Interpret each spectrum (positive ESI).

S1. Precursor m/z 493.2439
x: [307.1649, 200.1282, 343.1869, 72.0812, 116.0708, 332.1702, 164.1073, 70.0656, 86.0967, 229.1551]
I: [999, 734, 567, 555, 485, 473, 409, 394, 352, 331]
Fragments with one fitting formula: 116.0708 C5H10NO2+, 86.0967 C5H12N+, 72.0812 C4H10N+, 70.0656 C4H8N+. Commonly read as 86.0967 (leucine or isoleucine immonium), 70.0656 (proline immonium), though other structures fit. RT 1.5 min.

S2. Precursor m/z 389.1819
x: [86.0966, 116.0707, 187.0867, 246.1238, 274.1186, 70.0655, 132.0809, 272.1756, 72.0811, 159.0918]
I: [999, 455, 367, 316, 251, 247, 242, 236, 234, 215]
Likely NC(CO)C(=O)NC(Cc1c[nH]c2ccccc12)C(=O)N1CCCC1C(=O)O or a close isomer (C19H24N4O5, [M+H]+). Class: Carboxylic acids and derivatives. Confidence 0.74. RT 2.2 min.
Fragment ions: 274.1186 = C14H16N3O3+ | 272.1756 = C16H22N3O+ | 246.1238 = C13H16N3O2+ | 187.0867 = C11H11N2O+ | 159.0918 = C10H11N2+ | 132.0809 = C9H10N+ | 116.0707 = C5H10NO2+ | 86.0966 = C5H12N+ | 72.0811 = C4H10N+ | 70.0655 = C4H8N+
Candidates for C19H24N4O5 [M+H]+, with the chance of each: NC(CO)C(=O)NC(Cc1c[nH]c2ccccc12)C(=O)N1CCCC1C(=O)O (0.74) | other (0.26)

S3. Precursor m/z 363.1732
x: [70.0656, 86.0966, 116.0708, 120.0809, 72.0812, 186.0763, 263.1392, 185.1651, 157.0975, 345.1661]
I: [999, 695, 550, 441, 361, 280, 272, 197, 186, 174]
Tentative formulas, best first: C19H24FN2O4+, score 0.17. Fragments with one fitting formula: 116.0708 C5H10NO2+, 86.0966 C5H12N+, 72.0812 C4H10N+, 70.0656 C4H8N+. Commonly read as 86.0966 (leucine or isoleucine immonium), 70.0656 (proline immonium), though other structures fit. RT 2.0 min.

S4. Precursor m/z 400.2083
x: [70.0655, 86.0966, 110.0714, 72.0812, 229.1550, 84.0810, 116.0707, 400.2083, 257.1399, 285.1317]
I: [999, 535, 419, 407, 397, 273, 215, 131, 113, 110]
Tentative formulas, best first: C18H30N3O7+, score 0.75. If right, neutral C18H29N3O7, [M+H]+. Under C18H30N3O7+: peaks explained: 257.1399 C13H21O5+, 229.1550 C11H21N2O3+, 116.0707 C5H10NO2+, 110.0714 C5H8N3+, 86.0966 C5H12N+, 84.0810 C5H10N+, 72.0812 C4H10N+, 70.0655 C4H8N+. RT 1.8 min.

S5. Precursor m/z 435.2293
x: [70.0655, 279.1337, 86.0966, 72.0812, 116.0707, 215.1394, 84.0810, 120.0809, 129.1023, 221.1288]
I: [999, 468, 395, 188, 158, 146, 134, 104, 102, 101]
Tentative formulas, best first: C26H31N2O4+, score 0.09. Fragments with one fitting formula: 116.0707 C5H10NO2+, 86.0966 C5H12N+, 84.0810 C5H10N+, 72.0812 C4H10N+, 70.0655 C4H8N+. Commonly read as 86.0966 (leucine or isoleucine immonium), 70.0655 (proline immonium), though other structures fit. RT 1.9 min.

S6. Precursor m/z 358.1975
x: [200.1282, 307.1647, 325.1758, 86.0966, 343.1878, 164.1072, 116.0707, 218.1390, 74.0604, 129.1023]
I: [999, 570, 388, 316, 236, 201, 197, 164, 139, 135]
C16H28N3O6+; most likely C16H27N3O6 as [M+H]+. No structure assigned. Confidence 0.76. RT 1.4 min.
Fragment ions: 218.1390 = C10H20NO4+ | 200.1282 = C10H18NO3+ | 164.1072 = C10H14NO+ | 129.1023 = C6H13N2O+ | 116.0707 = C5H10NO2+ | 86.0966 = C5H12N+ | 74.0604 = C3H8NO+
Candidates for C16H27N3O6 [M+H]+, with the chance of each: Glu-Leu-Pro, CC(C)CC(NC(=O)C(N)CCC(=O)O)C(=O)N1CCCC1C(=O)O (0.04) | Ile-Glu-Pro, CCC(C)C(N)C(=O)NC(CCC(=O)O)C(=O)N1CCCC1C(=O)O (0.04) | Glu-Ile-Pro, CCC(C)C(NC(=O)C(N)CCC(=O)O)C(=O)N1CCCC1C(=O)O (0.03) | other (0.89)

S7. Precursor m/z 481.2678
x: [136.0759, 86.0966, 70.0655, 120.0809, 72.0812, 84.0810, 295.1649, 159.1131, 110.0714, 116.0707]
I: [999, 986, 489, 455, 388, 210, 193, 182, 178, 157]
Fragments with one fitting formula: 116.0707 C5H10NO2+, 86.0966 C5H12N+, 84.0810 C5H10N+, 72.0812 C4H10N+, 70.0655 C4H8N+. Commonly read as 86.0966 (leucine or isoleucine immonium), 84.0810 (lysine or pipecolate immonium), 70.0655 (proline immonium), though other structures fit. RT 2.1 min.

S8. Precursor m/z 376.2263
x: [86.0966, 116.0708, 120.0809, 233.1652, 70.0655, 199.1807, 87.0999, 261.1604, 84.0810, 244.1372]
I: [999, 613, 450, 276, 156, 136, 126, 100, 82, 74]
Tentatively Leu-Ile-Met, CCC(C)C(NC(=O)C(N)CC(C)C)C(=O)NC(CCSC)C(=O)O or a related isomer (C17H33N3O4S, [M+H]+). Confidence 0.52. RT 2.3 min.
Fragment ions: 261.1604 = C15H21N2O2+ | 244.1372 = C12H22NO2S+ | 233.1652 = C14H21N2O+ | 199.1807 = C11H23N2O+ | 116.0708 = C5H10NO2+ | 86.0966 = C5H12N+ | 84.0810 = C5H10N+ | 70.0655 = C4H8N+

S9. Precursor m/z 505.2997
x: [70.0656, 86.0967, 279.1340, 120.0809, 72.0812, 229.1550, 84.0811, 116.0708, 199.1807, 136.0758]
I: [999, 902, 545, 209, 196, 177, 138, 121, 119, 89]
C26H41N4O6+; most likely C26H40N4O6 as [M+H]+. No structure assigned. A better scan would help confirm this. Confidence 0.79. RT 2.4 min.
Fragment ions: 279.1340 = C14H19N2O4+ | 229.1550 = C11H21N2O3+ | 199.1807 = C11H23N2O+ | 136.0758 = C8H10NO+ | 116.0708 = C5H10NO2+ | 86.0967 = C5H12N+ | 84.0811 = C5H10N+ | 72.0812 = C4H10N+ | 70.0656 = C4H8N+

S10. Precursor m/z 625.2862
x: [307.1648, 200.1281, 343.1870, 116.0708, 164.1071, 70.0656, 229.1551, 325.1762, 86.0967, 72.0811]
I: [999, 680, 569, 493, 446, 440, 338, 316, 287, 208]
Fragments with one fitting formula: 116.0708 C5H10NO2+, 86.0967 C5H12N+, 72.0811 C4H10N+, 70.0656 C4H8N+. Commonly read as 86.0967 (leucine or isoleucine immonium), 70.0656 (proline immonium), though other structures fit. RT 1.5 min.

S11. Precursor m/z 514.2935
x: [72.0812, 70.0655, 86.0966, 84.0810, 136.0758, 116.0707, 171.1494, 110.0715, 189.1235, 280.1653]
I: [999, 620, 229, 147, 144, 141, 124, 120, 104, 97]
Fragments with one fitting formula: 116.0707 C5H10NO2+, 86.0966 C5H12N+, 84.0810 C5H10N+, 72.0812 C4H10N+, 70.0655 C4H8N+. Commonly read as 86.0966 (leucine or isoleucine immonium), 70.0655 (proline immonium), though other structures fit. RT 1.7 min.

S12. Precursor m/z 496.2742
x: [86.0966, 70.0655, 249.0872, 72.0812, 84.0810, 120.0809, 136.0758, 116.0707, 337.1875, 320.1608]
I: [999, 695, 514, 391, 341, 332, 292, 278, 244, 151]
Fragments with one fitting formula: 116.0707 C5H10NO2+, 86.0966 C5H12N+, 84.0810 C5H10N+, 72.0812 C4H10N+, 70.0655 C4H8N+. Commonly read as 86.0966 (leucine or isoleucine immonium), 84.0810 (lysine or pipecolate immonium), 70.0655 (proline immonium), though other structures fit. RT 2.6 min.

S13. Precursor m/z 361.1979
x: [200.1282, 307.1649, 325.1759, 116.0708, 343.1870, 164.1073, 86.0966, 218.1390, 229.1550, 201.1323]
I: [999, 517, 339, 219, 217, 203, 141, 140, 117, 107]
C16H29N2O7+; most likely C16H28N2O7 as [M+H]+. No structure assigned. Class: Carboxylic acids and derivatives. Confidence 0.77. RT 1.5 min.
Fragment ions: 343.1870 = C16H27N2O6+ (loss of H2O) | 325.1759 = C16H25N2O5+ (loss of 2 H2O) | 307.1649 = C16H23N2O4+ (loss of 3 H2O) | 229.1550 = C11H21N2O3+ | 218.1390 = C10H20NO4+ | 200.1282 = C10H18NO3+ | 164.1073 = C10H14NO+ | 116.0708 = C5H10NO2+ | 86.0966 = C5H12N+

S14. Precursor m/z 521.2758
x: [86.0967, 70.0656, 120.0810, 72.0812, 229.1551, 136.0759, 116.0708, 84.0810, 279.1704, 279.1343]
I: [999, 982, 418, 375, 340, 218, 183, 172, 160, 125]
Fragments with one fitting formula: 116.0708 C5H10NO2+, 86.0967 C5H12N+, 84.0810 C5H10N+, 72.0812 C4H10N+, 70.0656 C4H8N+. Commonly read as 86.0967 (leucine or isoleucine immonium), 84.0810 (lysine or pipecolate immonium), 70.0656 (proline immonium), though other structures fit. RT 2.3 min.

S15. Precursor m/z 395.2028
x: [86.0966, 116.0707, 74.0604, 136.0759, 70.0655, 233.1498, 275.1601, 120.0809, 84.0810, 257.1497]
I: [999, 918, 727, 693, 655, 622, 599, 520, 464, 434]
Ion formula probably C16H31N2O9+. Confidence 0.54. RT 1.6 min.
Fragment ions: 275.1601 = C12H23N2O5+ | 257.1497 = C12H21N2O4+ | 233.1498 = C10H21N2O4+ | 136.0759 = C8H10NO+ | 116.0707 = C5H10NO2+ | 86.0966 = C5H12N+ | 84.0810 = C5H10N+ | 74.0604 = C3H8NO+ | 70.0655 = C4H8N+

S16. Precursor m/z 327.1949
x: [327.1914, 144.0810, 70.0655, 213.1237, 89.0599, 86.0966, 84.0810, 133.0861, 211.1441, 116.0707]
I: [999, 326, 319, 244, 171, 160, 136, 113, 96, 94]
Fragments with one fitting formula: 116.0707 C5H10NO2+, 89.0599 C4H9O2+, 86.0966 C5H12N+, 84.0810 C5H10N+, 70.0655 C4H8N+. Commonly read as 89.0599 (polyethylene glycol unit), 86.0966 (leucine or isoleucine immonium), 84.0810 (lysine or pipecolate immonium), though other structures fit. RT 1.3 min.

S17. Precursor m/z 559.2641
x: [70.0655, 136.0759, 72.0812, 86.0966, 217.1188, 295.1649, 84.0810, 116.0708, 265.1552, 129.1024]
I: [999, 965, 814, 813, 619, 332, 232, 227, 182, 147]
Fragments with one fitting formula: 116.0708 C5H10NO2+, 86.0966 C5H12N+, 84.0810 C5H10N+, 72.0812 C4H10N+, 70.0655 C4H8N+. Commonly read as 84.0810 (lysine or pipecolate immonium), 70.0655 (proline immonium), though other structures fit. RT 1.7 min.

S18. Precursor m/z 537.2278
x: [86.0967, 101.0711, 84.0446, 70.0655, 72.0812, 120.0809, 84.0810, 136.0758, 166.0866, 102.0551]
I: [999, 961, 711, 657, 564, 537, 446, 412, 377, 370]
Fragments with one fitting formula: 102.0551 C4H8NO2+, 101.0711 C4H9N2O+, 86.0967 C5H12N+, 84.0810 C5H10N+, 84.0446 C4H6NO+, 72.0812 C4H10N+, 70.0655 C4H8N+. Commonly read as 86.0967 (leucine or isoleucine immonium), 84.0810 (lysine or pipecolate immonium), 84.0446 (glutamate or glutamine fragment), though other structures fit. RT 1.6 min.

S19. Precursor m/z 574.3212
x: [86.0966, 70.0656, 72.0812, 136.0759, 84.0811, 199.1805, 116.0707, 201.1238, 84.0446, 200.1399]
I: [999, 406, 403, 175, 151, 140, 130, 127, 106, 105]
Fragments with one fitting formula: 116.0707 C5H10NO2+, 86.0966 C5H12N+, 84.0811 C5H10N+, 84.0446 C4H6NO+, 72.0812 C4H10N+, 70.0656 C4H8N+. Commonly read as 86.0966 (leucine or isoleucine immonium), 84.0811 (lysine or pipecolate immonium), 70.0656 (proline immonium), though other structures fit. RT 2.2 min.

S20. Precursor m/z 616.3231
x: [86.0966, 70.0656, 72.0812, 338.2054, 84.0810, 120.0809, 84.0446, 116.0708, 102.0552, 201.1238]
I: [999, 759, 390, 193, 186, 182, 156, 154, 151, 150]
Fragments with one fitting formula: 116.0708 C5H10NO2+, 102.0552 C4H8NO2+, 86.0966 C5H12N+, 84.0810 C5H10N+, 84.0446 C4H6NO+, 72.0812 C4H10N+, 70.0656 C4H8N+. Commonly read as 86.0966 (leucine or isoleucine immonium), 84.0810 (lysine or pipecolate immonium), 84.0446 (glutamate or glutamine fragment), though other structures fit. RT 2.3 min.

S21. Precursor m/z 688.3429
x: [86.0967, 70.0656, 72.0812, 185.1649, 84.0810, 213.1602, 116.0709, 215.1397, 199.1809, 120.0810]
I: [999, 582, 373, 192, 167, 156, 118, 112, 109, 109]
Fragments with one fitting formula: 116.0709 C5H10NO2+, 86.0967 C5H12N+, 84.0810 C5H10N+, 72.0812 C4H10N+, 70.0656 C4H8N+. Commonly read as 86.0967 (leucine or isoleucine immonium), 84.0810 (lysine or pipecolate immonium), 70.0656 (proline immonium), though other structures fit. RT 2.3 min.

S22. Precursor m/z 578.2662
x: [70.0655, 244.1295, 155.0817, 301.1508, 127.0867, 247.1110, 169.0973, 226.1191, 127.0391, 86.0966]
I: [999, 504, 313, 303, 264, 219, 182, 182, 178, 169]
Ion formula probably C23H40N5O12+. This ion alone may not settle the call. Confidence 0.52. RT 1.4 min.
Fragment ions: 244.1295 = C10H18N3O4+ | 226.1191 = C10H16N3O3+ | 169.0973 = C8H13N2O2+ | 155.0817 = C7H11N2O2+ | 127.0867 = C6H11N2O+ | 127.0391 = C6H7O3+ | 86.0966 = C5H12N+ | 70.0655 = C4H8N+

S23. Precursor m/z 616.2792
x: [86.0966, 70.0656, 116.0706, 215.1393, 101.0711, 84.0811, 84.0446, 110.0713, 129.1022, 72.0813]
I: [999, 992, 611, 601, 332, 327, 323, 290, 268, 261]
Fragments with one fitting formula: 116.0706 C5H10NO2+, 110.0713 C5H8N3+, 101.0711 C4H9N2O+, 86.0966 C5H12N+, 84.0811 C5H10N+, 84.0446 C4H6NO+, 72.0813 C4H10N+, 70.0656 C4H8N+. Commonly read as 110.0713 (histidine immonium), 86.0966 (leucine or isoleucine immonium), 84.0811 (lysine or pipecolate immonium), though other structures fit. RT 1.3 min.

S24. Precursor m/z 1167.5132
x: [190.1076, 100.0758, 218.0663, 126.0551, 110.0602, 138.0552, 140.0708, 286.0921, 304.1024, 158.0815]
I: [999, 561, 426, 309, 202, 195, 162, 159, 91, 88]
Fragments with one fitting formula: 158.0815 C7H12NO3+. RT 2.1 min.

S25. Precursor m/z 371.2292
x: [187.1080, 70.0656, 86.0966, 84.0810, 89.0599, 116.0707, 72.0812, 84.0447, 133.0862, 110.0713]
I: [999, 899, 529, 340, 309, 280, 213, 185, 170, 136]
Ion formula probably C17H31N4O5+. Confidence 0.59. RT 1.3 min.
Fragment ions: 187.1080 = C8H15N2O3+ | 116.0707 = C5H10NO2+ | 110.0713 = C5H8N3+ | 86.0966 = C5H12N+ | 84.0810 = C5H10N+ | 84.0447 = C4H6NO+ | 72.0812 = C4H10N+ | 70.0656 = C4H8N+

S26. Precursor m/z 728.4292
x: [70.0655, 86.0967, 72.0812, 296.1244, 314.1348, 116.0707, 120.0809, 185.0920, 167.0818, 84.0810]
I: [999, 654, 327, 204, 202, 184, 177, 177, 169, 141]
Fragments with one fitting formula: 116.0707 C5H10NO2+, 86.0967 C5H12N+, 84.0810 C5H10N+, 72.0812 C4H10N+, 70.0655 C4H8N+. Commonly read as 86.0967 (leucine or isoleucine immonium), 70.0655 (proline immonium), though other structures fit. RT 2.6 min.

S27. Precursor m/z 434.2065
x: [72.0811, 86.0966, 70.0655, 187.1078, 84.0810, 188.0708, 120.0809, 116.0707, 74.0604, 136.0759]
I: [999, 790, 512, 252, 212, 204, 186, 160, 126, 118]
Fragments with one fitting formula: 116.0707 C5H10NO2+, 86.0966 C5H12N+, 84.0810 C5H10N+, 74.0604 C3H8NO+, 72.0811 C4H10N+, 70.0655 C4H8N+. Commonly read as 86.0966 (leucine or isoleucine immonium), 84.0810 (lysine or pipecolate immonium), 70.0655 (proline immonium), though other structures fit. RT 1.8 min.

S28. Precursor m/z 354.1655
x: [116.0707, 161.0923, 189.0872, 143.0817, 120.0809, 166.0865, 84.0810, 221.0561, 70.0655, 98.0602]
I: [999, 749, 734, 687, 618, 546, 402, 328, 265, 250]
Likely Ser-Thr-Phe, CC(O)C(NC(=O)C(N)CO)C(=O)NC(Cc1ccccc1)C(=O)O or a close isomer (C16H23N3O6, [M+H]+). Class: Polypeptides. Confidence 0.73. RT 1.3 min.
Fragment ions: 221.0561 = C10H9N2O4+ | 189.0872 = C7H13N2O4+ | 166.0865 = C9H12NO2+ | 161.0923 = C6H13N2O3+ | 143.0817 = C6H11N2O2+ | 116.0707 = C5H10NO2+ | 98.0602 = C5H8NO+ | 84.0810 = C5H10N+ | 70.0655 = C4H8N+
Candidates for C16H23N3O6 [M+H]+, with the chance of each: Ser-Thr-Phe, CC(O)C(NC(=O)C(N)CO)C(=O)NC(Cc1ccccc1)C(=O)O (0.73) | other (0.27)

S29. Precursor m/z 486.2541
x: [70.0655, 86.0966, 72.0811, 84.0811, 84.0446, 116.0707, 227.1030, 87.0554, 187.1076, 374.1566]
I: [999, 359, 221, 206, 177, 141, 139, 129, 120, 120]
C21H36N5O8+; most likely C21H35N5O8 as [M+H]+. No structure assigned. Confidence 0.74. RT 1.4 min.
Fragment ions: 374.1566 = C15H24N3O8+ | 227.1030 = C10H15N2O4+ | 187.1076 = C8H15N2O3+ | 116.0707 = C5H10NO2+ | 87.0554 = C3H7N2O+ | 86.0966 = C5H12N+ | 84.0811 = C5H10N+ | 84.0446 = C4H6NO+ | 72.0811 = C4H10N+ | 70.0655 = C4H8N+

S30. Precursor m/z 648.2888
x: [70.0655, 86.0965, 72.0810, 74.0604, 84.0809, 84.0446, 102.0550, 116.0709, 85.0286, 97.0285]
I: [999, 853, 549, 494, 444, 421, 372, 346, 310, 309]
Fragments with one fitting formula: 116.0709 C5H10NO2+, 102.0550 C4H8NO2+, 86.0965 C5H12N+, 85.0286 C4H5O2+, 84.0809 C5H10N+, 84.0446 C4H6NO+, 74.0604 C3H8NO+, 72.0810 C4H10N+, 70.0655 C4H8N+. Commonly read as 86.0965 (leucine or isoleucine immonium), 84.0809 (lysine or pipecolate immonium), 84.0446 (glutamate or glutamine fragment), though other structures fit. RT 1.4 min.

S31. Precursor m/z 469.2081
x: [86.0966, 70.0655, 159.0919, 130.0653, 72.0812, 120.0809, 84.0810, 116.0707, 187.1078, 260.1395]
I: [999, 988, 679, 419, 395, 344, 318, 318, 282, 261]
Likely CC(O)C(NC(=O)C(N)Cc1c[nH]c2ccccc12)C(=O)NC(Cc1ccc(O)cc1)C(=O)O or a close isomer (C24H28N4O6, [M+H]+). Class: Polypeptides. Confidence 0.75. RT 2.3 min.
Fragment ions: 260.1395 = C14H18N3O2+ | 187.1078 = C8H15N2O3+ | 159.0919 = C10H11N2+ | 130.0653 = C9H8N+ | 116.0707 = C5H10NO2+ | 86.0966 = C5H12N+ | 84.0810 = C5H10N+ | 72.0812 = C4H10N+ | 70.0655 = C4H8N+
Candidates for C24H28N4O6 [M+H]+, with the chance of each: CC(O)C(NC(=O)C(N)Cc1c[nH]c2ccccc12)C(=O)NC(Cc1ccc(O)cc1)C(=O)O (0.75) | other (0.25)

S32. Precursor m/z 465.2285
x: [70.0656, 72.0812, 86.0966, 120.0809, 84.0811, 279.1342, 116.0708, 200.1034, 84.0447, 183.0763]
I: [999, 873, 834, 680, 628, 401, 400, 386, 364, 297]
Fragments with one fitting formula: 116.0708 C5H10NO2+, 86.0966 C5H12N+, 84.0811 C5H10N+, 84.0447 C4H6NO+, 72.0812 C4H10N+, 70.0656 C4H8N+. Commonly read as 86.0966 (leucine or isoleucine immonium), 84.0811 (lysine or pipecolate immonium), 84.0447 (glutamate or glutamine fragment), though other structures fit. RT 1.3 min.

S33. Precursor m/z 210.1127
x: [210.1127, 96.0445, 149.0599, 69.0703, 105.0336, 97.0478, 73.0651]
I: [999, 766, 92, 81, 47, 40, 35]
Ion formula probably C11H16NO3+. Confidence 0.58. RT 1.4 min.
Fragment ions: 210.1127 = C11H16NO3+ (precursor) | 149.0599 = C9H9O2+ (loss of C2H7NO) | 105.0336 = C7H5O+ | 96.0445 = C5H6NO+ | 73.0651 = C4H9O+ | 69.0703 = C5H9+
Candidates for C11H15NO3 [M+H]+, with the chance of each: 6-(4-oxo-1-pyridinyl)hexanoic acid, O=C(O)CCCCCn1ccc(=O)cc1 (0.11) | 6-pyridin-3-yloxyhexanoic acid, O=C(O)CCCCCOc1cccnc1 (0.05) | other (0.84)

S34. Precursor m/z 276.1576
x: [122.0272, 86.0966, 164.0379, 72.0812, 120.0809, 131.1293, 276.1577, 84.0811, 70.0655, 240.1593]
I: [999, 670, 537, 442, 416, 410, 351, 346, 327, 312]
Fragments with one fitting formula: 131.1293 C5H15N4+, 86.0966 C5H12N+, 84.0811 C5H10N+, 72.0812 C4H10N+, 70.0655 C4H8N+. Commonly read as 86.0966 (leucine or isoleucine immonium), 84.0811 (lysine or pipecolate immonium), 70.0655 (proline immonium), though other structures fit. RT 2.2 min.

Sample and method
Organism: Mus musculus
Instrument: QExactive
This injection: material: feces; strain: DBA/2J; time: 1 week
Title: Mouse Paroxetine administration
MassIVE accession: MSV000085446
